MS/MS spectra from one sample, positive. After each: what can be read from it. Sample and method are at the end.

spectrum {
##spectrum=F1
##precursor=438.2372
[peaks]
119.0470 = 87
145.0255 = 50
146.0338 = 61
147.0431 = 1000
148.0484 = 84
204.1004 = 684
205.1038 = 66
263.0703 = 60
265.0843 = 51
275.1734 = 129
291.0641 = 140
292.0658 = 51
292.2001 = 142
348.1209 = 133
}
[M+H]+ of C25H31N3O4, probably Dicoumaroyl Spermidine, O=C(C=Cc1ccc(O)cc1)NCCCCNCCCNC(=O)C=Cc1ccc(O)cc1. Confidence 0.74. Eluted at 226 s.
Assigned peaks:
- 146.0338 = C7H4N3O+
- 147.0431 = C9H7O2+ coumaroyl acylium
- 204.1004 = C12H14NO2+ (*CCCNC(=O)C=Cc1ccc(O)cc1)
- 263.0703 = C17H11O3+
- 275.1734 = C16H23N2O2+
- 292.2001 = C16H26N3O2+
Chance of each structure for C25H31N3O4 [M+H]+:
- 74% Dicoumaroyl Spermidine, O=C(C=Cc1ccc(O)cc1)NCCCCNCCCNC(=O)C=Cc1ccc(O)cc1
- 7% O=C1CC(c2ccc(O)cc2)NCCCN(C(=O)C=Cc2ccc(O)cc2)CCCCN1
- 19% none of these

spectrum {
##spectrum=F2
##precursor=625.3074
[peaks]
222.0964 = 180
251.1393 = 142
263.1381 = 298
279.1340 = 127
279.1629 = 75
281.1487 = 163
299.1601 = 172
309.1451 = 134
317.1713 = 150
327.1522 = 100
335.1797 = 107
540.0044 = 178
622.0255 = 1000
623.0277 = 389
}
C29H45N4O11+; most likely C29H44N4O11 as [M+H]+. No structure assigned. Confidence 0.73. Eluted at 227 s.
Assigned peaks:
- 222.0964 = C8H16NO6+
- 251.1393 = C13H19N2O3+
- 263.1381 = C14H19N2O3+
- 279.1340 = C14H19N2O4+
- 281.1487 = C14H21N2O4+
- 299.1601 = C14H23N2O5+
- 309.1451 = C15H21N2O5+
- 317.1713 = C14H25N2O6+

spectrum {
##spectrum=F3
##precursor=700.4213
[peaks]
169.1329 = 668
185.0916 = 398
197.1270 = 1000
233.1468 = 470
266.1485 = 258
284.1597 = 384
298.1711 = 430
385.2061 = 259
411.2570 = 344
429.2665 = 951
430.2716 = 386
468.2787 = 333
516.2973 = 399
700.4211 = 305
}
Ion formula probably C32H58N7O10+. Confidence 0.59. Eluted at 228 s.
Assigned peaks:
- 169.1329 = C9H17N2O+
- 185.0916 = C8H13N2O3+
- 266.1485 = C13H20N3O3+
- 298.1711 = C9H24N5O6+
- 700.4211 = precursor

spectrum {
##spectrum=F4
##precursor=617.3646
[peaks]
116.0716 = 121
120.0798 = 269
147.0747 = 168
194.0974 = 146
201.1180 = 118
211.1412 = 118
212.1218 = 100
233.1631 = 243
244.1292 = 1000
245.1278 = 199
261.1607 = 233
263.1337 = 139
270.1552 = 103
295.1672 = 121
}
Ion formula probably C31H49N6O7+. Confidence 0.56. Eluted at 229 s.
Assigned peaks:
- 120.0798 = C8H10N+
- 194.0974 = C14H12N+
- 211.1412 = C9H17N5O+•
- 244.1292 = C10H18N3O4+
- 245.1278 = C14H17N2O2+
- 261.1607 = C15H21N2O2+
- 263.1337 = C9H19N4O5+
Chance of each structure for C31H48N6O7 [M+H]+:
- 8% CC(C)CC(NC(=O)C(N)Cc1ccccc1)C(=O)NC(CC(C)C)C(=O)N1CCCC1C(=O)NC(CCC(N)=O)C(=O)O (in silico)
- 3% CCC(C)C(N)C(=O)NC(CC(C)C)C(=O)NC(Cc1ccccc1)C(=O)NC(CCC(N)=O)C(=O)N1CCCC1C(=O)O (in silico)
- 89% none of these

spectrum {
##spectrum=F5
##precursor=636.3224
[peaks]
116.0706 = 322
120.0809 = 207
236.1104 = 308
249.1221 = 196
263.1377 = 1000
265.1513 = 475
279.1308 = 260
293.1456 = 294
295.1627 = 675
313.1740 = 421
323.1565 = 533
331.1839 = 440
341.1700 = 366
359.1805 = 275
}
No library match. No confident formula. Low-mass fragments fit 120.0809 C8H10N+, 116.0706 C5H10NO2+. Possible markers: 120.0809 (phenylalanine immonium). Eluted at 230 s.

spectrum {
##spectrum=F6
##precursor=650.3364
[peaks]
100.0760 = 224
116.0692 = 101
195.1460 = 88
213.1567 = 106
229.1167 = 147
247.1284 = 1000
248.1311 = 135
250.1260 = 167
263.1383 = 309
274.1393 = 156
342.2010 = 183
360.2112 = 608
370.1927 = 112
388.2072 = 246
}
C31H48N5O10+; most likely C31H47N5O10 as [M+H]+. No structure assigned. Likely class: Carboxylic acids and derivatives. Confidence 0.80. Eluted at 230 s.
Assigned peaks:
- 100.0760 = C5H10NO+
- 195.1460 = C6H19N4O3+
- 247.1284 = C10H19N2O5+
- 263.1383 = C14H19N2O3+
- 274.1393 = C11H20N3O5+
- 342.2010 = C16H28N3O5+
- 360.2112 = C16H30N3O6+
- 370.1927 = C12H28N5O8+
- 388.2072 = C17H30N3O7+

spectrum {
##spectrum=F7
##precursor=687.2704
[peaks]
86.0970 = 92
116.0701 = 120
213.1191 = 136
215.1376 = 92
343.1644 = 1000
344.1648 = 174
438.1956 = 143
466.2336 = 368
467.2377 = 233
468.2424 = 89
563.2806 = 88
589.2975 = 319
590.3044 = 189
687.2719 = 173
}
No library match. No confident formula. Low-mass fragments fit 116.0701 C5H10NO2+, 86.0970 C5H12N+. Eluted at 231 s.

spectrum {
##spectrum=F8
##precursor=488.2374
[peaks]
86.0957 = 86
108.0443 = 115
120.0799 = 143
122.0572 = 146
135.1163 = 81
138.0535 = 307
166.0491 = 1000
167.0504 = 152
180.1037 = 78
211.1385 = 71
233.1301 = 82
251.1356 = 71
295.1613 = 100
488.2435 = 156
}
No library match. No confident formula. Low-mass fragments fit 135.1163 C10H15+, 120.0799 C8H10N+, 86.0957 C5H12N+. Eluted at 233 s.

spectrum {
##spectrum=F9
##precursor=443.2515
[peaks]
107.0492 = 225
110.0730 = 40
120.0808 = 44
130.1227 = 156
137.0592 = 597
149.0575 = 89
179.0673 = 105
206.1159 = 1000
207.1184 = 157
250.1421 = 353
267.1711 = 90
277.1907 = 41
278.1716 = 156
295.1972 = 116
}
C25H35N2O5+; most likely C25H34N2O5 as [M+H]+. No structure assigned. This scan alone may not settle the call. Confidence 0.73. Eluted at 236 s.
Assigned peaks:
- 107.0492 = C7H7O+
- 120.0808 = C8H10N+
- 130.1227 = C7H16NO+
- 137.0592 = C8H9O2+
- 250.1421 = C14H20NO3+
- 267.1711 = C14H23N2O3+
- 277.1907 = C16H25N2O2+
Chance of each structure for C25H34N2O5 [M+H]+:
- 13% O=C(CCc1ccc(O)cc1)NCCCN(CCCCO)C(=O)CCc1ccc(O)cc1 (in silico)
- 87% none of these

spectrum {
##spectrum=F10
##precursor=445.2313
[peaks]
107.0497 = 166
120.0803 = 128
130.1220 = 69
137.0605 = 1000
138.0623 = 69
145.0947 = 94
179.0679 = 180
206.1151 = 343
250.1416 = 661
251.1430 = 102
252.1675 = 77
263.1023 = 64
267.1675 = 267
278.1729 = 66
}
C24H33N2O6+; most likely C24H32N2O6 as [M+H]+. No structure assigned. Confidence 0.90. Eluted at 237 s.
Assigned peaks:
- 107.0497 = C7H7O+
- 120.0803 = C8H10N+
- 130.1220 = C7H16NO+
- 263.1023 = C13H15N2O4+
- 278.1729 = C16H24NO3+
Chance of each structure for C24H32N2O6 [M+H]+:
- 49% JBIR-94, COc1cc(CCC(=O)NCCCCNC(=O)CCc2ccc(O)c(OC)c2)ccc1O
- 51% none of these

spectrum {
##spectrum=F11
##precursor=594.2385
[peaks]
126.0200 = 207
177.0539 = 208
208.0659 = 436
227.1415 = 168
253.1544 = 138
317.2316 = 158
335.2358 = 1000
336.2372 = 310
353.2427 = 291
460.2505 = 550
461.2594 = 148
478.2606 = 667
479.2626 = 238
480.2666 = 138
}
C26H44NO10S2+; most likely C26H43NO10S2 as [M+H]+. No structure assigned. Likely class: Steroids and steroid derivatives. Confidence 0.83. Eluted at 239 s.
Assigned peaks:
- 177.0539 = C10H9O3+
- 227.1415 = C16H19O+
- 335.2358 = C24H31O+
- 460.2505 = C22H38NO9+
Chance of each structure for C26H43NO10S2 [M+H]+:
- 4% CC(CCC(=O)NCCS(=O)(=O)O)C1CCC2C3C(=O)CC4CC(OS(=O)(=O)O)CCC4(C)C3CC(O)C12C (in silico)
- 3% CC(CCC(=O)NCCS(=O)(=O)O)C1CCC2C3C(OS(=O)(=O)O)CC4CC(=O)CCC4(C)C3CC(O)C12C (in silico)
- 3% CC(CCC(=O)NCCS(=O)(=O)O)C1CCC2C3C(O)CC4CC(=O)CCC4(C)C3CC(OS(=O)(=O)O)C12C (in silico)
- 90% none of these

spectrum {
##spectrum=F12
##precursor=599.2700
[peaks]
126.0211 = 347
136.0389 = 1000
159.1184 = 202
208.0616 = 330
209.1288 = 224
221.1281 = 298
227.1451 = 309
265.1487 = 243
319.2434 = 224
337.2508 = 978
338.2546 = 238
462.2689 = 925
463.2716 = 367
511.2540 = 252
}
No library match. No confident formula. Eluted at 240 s.

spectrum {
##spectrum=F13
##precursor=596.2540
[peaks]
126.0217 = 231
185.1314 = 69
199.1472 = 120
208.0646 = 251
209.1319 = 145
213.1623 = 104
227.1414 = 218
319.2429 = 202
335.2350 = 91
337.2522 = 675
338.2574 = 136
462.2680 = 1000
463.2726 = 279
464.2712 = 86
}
[M+H]+ of C26H45NO10S2; a weak lead is 3-Sulfocholyltaurine, CC(CCC(=O)NCCS(=O)(=O)O)C1CCC2C3C(O)CC4CC(OS(=O)(=O)O)CCC4(C)C3CC(O)C12C or something close to it. Confidence 0.52. Eluted at 243 s.
Assigned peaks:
- 126.0217 = C2H8NO3S+
- 185.1314 = C14H17+
- 199.1472 = C15H19+
- 208.0646 = C7H14NO4S+
- 209.1319 = C16H17+
- 213.1623 = C16H21+
- 227.1414 = C16H19O+
- 335.2350 = C24H31O+
- 337.2522 = C24H33O+
Chance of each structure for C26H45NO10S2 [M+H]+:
- 40% 3-Sulfocholyltaurine, CC(CCC(=O)NCCS(=O)(=O)O)C1CCC2C3C(O)CC4CC(OS(=O)(=O)O)CCC4(C)C3CC(O)C12C
- 13% CC(CCC(=O)NCCS(=O)(=O)O)C1CCC2C3C(OS(=O)(=O)O)CC4CC(O)CCC4(C)C3CC(O)C12C
- 6% CC(CCC(=O)NCCS(=O)(=O)O)C1CCC2C3C(OS(=O)(=O)O)C(O)C4CC(O)CCC4(C)C3CCC12C
- 41% none of these

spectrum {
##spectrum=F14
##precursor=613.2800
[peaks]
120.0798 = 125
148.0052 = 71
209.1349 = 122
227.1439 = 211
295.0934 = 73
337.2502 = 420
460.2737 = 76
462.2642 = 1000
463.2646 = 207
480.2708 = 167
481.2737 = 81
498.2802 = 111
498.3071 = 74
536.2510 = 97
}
[M+NH4]+ of C26H45NO10S2; a weak lead is 3-Sulfocholyltaurine, CC(CCC(=O)NCCS(=O)(=O)O)C1CCC2C3C(O)CC4CC(OS(=O)(=O)O)CCC4(C)C3CC(O)C12C or something close to it. Confidence 0.50. Eluted at 244 s.
Assigned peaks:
- 120.0798 = C8H10N+
- 148.0052 = C4H6NO3S+
- 209.1349 = C13H21S+
- 227.1439 = C16H19O+
- 460.2737 = C23H42NO6S+
- 536.2510 = C24H42NO10S+
Chance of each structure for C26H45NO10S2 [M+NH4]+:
- 23% 3-Sulfocholyltaurine, CC(CCC(=O)NCCS(=O)(=O)O)C1CCC2C3C(O)CC4CC(OS(=O)(=O)O)CCC4(C)C3CC(O)C12C
- 11% CC(CCC(=O)NCCS(=O)(=O)O)C1CCC2C3C(OS(=O)(=O)O)CC4CC(O)CCC4(C)C3CC(O)C12C
- 4% CC(CCC(=O)NCCS(=O)(=O)O)C1CCC2C3C(OS(=O)(=O)O)C(O)C4CC(O)CCC4(C)C3CCC12C
- 62% none of these

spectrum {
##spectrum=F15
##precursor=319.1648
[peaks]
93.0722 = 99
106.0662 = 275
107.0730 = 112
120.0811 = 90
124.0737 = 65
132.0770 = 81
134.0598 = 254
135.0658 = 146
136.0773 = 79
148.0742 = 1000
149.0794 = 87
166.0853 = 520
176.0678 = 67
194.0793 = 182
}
Ion formula probably C17H23N2O4+. This scan alone may not settle the call. Eluted at 245 s.

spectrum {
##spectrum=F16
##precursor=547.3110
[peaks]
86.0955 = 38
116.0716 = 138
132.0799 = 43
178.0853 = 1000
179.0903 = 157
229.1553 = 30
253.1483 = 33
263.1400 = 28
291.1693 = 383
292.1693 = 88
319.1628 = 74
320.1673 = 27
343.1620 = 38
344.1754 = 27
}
C28H43N4O7+; most likely C28H42N4O7 as [M+H]+. No structure assigned. Confidence 0.77. Eluted at 249 s.
Assigned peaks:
- 132.0799 = C9H10N+
- 178.0853 = C10H12NO2+
- 291.1693 = C16H23N2O3+
- 292.1693 = C20H22NO+

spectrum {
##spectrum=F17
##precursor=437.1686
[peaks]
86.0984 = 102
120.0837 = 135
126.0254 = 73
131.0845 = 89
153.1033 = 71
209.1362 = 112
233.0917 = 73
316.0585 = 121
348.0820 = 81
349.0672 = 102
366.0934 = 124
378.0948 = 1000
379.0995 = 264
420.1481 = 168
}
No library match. No confident formula. Mass differences fit C3H9N to 378.0948. Low-mass fragments fit 131.0845 C10H11+. Eluted at 250 s.

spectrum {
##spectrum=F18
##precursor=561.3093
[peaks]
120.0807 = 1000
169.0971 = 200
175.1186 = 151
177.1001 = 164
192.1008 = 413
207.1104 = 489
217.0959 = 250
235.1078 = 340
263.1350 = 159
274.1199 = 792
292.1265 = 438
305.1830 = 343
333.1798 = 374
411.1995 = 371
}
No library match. No confident formula. Low-mass fragments fit 120.0807 C8H10N+. Possible markers: 120.0807 (phenylalanine immonium). Eluted at 254 s.

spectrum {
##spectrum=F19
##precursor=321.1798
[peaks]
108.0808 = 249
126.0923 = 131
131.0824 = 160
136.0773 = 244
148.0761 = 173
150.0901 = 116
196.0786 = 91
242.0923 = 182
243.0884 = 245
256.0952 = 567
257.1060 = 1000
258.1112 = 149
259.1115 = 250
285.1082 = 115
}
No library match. No confident formula. Low-mass fragments fit 108.0808 C7H10N+. Eluted at 254 s.

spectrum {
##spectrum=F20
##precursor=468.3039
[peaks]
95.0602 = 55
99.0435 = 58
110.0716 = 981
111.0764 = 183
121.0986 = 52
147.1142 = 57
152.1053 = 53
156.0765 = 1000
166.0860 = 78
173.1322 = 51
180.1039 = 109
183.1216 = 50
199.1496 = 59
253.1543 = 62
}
C24H42N3O6+; most likely C24H41N3O6 as [M+H]+. No structure assigned. This scan alone may not settle the call. Confidence 0.70. Eluted at 256 s.
Assigned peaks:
- 95.0602 = C5H7N2+
- 99.0435 = C5H7O2+
- 110.0716 = C5H8N3+
- 156.0765 = C6H10N3O2+
- 166.0860 = C9H12NO2+
- 173.1322 = C13H17+
- 253.1543 = C13H21N2O3+
Chance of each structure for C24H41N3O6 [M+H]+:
- 13% CCCCCCCCC1OOC(CCCCCCCC(=O)NC(Cc2cnc[nH]2)C(=O)O)O1 (in silico)
- 87% none of these

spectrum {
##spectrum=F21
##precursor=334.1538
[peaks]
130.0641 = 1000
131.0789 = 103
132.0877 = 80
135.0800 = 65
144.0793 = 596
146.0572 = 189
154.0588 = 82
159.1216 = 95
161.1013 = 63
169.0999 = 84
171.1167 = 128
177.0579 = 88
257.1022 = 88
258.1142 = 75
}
C20H20N3O2+; most likely C20H19N3O2 as [M+H]+. No structure assigned. Confidence 0.80. Eluted at 256 s.
Assigned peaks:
- 130.0641 = C9H8N+
- 135.0800 = C9H11O+
- 169.0999 = C13H13+
- 171.1167 = C13H15+

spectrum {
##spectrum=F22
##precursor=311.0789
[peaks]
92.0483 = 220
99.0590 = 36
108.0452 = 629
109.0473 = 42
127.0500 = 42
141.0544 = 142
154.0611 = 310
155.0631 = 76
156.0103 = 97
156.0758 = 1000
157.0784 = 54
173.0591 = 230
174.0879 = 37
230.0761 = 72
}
[M+H]+ of C12H14N4O4S, probably Sulfadimethoxine, COc1cc(NS(=O)(=O)c2ccc(N)cc2)nc(OC)n1. Likely class: Benzene and substituted derivatives. Confidence 0.75. Eluted at 257 s.
Assigned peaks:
- 92.0483 = C6H6N+ (*c1ccc(N)cc1)
- 108.0452 = C6H6NO+
- 127.0500 = C5H7N2O2+
- 141.0544 = C7H9O3+
- 154.0611 = C6H8N3O2+ (*Nc1cc(OC)nc(OC)n1)
- 156.0103 = C6H6NO2S+ (*S(=O)(=O)c1ccc(N)cc1)
- 156.0758 = C6H10N3O2+ (*Nc1cc(OC)nc(OC)n1)
Chance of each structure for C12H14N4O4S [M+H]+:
- 75% Sulfadimethoxine, COc1cc(NS(=O)(=O)c2ccc(N)cc2)nc(OC)n1
- 8% Sulfadoxine, COc1ncnc(NS(=O)(=O)c2ccc(N)cc2)c1OC
- 7% sulphamoprine, COc1cc(OC)nc(NS(=O)(=O)c2ccc(N)cc2)n1
- 10% none of these

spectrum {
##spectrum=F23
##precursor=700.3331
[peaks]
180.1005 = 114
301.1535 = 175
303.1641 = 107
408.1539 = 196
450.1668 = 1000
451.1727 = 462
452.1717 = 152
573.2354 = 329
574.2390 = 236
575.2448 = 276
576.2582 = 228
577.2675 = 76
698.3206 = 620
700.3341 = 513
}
[M+Na]+ of C32H55NO12S; a weak lead is CC(CCC(=O)NCCS(=O)(=O)O)C1CCC2C3C(O)CC4CC(OC5OC(CO)C(O)C(O)C5O)CCC4(C)C3CC(O)C12C or something close to it. This scan alone may not settle the call. Confidence 0.51. Eluted at 257 s.
Assigned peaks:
- 180.1005 = C10H14NO2+
- 408.1539 = C13H30NO11S+
- 450.1668 = C21H31NaO7S+•
- 574.2390 = C25H43NaO11S+•
- 700.3341 = precursor

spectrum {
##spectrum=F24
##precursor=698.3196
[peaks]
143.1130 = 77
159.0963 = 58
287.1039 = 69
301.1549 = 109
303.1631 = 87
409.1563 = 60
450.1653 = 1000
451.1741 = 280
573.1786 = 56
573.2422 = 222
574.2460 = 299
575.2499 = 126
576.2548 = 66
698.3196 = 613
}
C35H48N5O8S+; most likely C35H47N5O8S as [M+H]+. No structure assigned. Confidence 0.70. Eluted at 258 s.
Assigned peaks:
- 409.1563 = C23H25N2O3S+
- 451.1741 = C26H27O7+
- 573.2422 = C33H37N2O5S+
- 698.3196 = precursor
Chance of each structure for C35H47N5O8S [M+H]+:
- 15% C=CC1=C(C)C(Cc2[nH]c(Cc3[nH]c(CC4NC(=O)C(CC)=C4C)c(C)c3CCC(=O)O)c(CCC(=O)NCCS(=O)(=O)O)c2C)NC1=O (in silico)
- 85% none of these

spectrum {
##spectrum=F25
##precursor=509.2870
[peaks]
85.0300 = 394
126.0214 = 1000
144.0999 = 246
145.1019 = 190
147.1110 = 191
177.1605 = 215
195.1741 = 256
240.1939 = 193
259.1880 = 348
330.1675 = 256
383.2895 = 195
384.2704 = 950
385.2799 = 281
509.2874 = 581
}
C23H45N2O8S+; most likely C23H44N2O8S as [M+H]+. No structure assigned. Confidence 0.87. Eluted at 263 s.
Assigned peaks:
- 126.0214 = C2H8NO3S+
- 145.1019 = C11H13+
- 177.1605 = C8H21N2O2+
- 195.1741 = C13H23O+
- 240.1939 = C14H26NO2+
- 330.1675 = C16H26O7+•
- 383.2895 = C21H39N2O4+
- 509.2874 = precursor
Chance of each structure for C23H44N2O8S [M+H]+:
- 22% C[N+](C)(C)CC(CC(=O)[O-])OC(=O)CCCCCCCCCCCCC(=O)NCCS(=O)(=O)O (in silico)
- 78% none of these

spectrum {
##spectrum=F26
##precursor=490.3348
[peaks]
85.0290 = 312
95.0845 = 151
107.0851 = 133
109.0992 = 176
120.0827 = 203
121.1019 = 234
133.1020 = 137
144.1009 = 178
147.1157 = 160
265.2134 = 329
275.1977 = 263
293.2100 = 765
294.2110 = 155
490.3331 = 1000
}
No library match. No confident formula. Low-mass fragments fit 133.1020 C10H13+, 121.1019 C9H13+, 107.0851 C8H11+, 85.0290 C4H5O2+. Eluted at 265 s.

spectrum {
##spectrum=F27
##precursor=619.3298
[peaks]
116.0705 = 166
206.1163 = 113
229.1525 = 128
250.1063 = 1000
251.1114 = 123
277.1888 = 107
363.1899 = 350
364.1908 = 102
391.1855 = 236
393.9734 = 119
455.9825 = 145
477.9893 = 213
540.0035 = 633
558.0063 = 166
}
Ion formula probably C31H47N4O9+. Confidence 0.54. Eluted at 267 s.
Assigned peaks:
- 116.0705 = C5H10NO2+
- 206.1163 = C12H16NO2+
- 250.1063 = C13H16NO4+
- 363.1899 = C19H27N2O5+
- 391.1855 = C20H27N2O6+

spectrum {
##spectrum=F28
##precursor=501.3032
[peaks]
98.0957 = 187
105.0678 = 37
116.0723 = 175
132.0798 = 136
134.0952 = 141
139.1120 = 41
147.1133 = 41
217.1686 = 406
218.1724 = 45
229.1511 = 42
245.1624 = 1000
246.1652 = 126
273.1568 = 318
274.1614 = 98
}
Ion formula probably C27H41N4O5+. This scan alone may not settle the call. Confidence 0.66. Eluted at 270 s.
Assigned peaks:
- 98.0957 = C6H12N+
- 132.0798 = C9H10N+
- 134.0952 = C9H12N+
- 139.1120 = C9H15O+
- 147.1133 = C6H15N2O2+
- 217.1686 = C14H21N2+

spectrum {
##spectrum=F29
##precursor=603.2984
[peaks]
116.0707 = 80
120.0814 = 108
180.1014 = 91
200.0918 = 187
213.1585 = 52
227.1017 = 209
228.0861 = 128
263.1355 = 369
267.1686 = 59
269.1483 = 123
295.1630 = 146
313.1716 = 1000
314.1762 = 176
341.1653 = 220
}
C30H43N4O9+; most likely C30H42N4O9 as [M+H]+. No structure assigned. Confidence 0.90. Eluted at 273 s.
Assigned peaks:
- 116.0707 = C5H10NO2+
- 120.0814 = C8H10N+
- 180.1014 = C10H14NO2+
- 200.0918 = C9H14NO4+
- 213.1585 = C11H21N2O2+
- 227.1017 = C10H15N2O4+
- 228.0861 = C10H14NO5+
- 263.1355 = C9H19N4O5+
- 267.1686 = C14H23N2O3+
- 269.1483 = C13H21N2O4+
- 313.1716 = C10H25N4O7+
- 341.1653 = C11H25N4O8+

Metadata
Source: Mus musculus
Acquired on: maXis
Study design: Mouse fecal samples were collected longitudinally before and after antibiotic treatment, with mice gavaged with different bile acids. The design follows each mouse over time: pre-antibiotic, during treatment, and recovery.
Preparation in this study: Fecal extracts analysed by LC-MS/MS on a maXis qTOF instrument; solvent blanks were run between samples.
Run details: treatment: antibiotics (ampicillin, vancomycin, neomycin, metronidazole) and bile acid gavage; time: before antibiotics; material: feces; method: maXis qTOF, LC-MS/MS
Data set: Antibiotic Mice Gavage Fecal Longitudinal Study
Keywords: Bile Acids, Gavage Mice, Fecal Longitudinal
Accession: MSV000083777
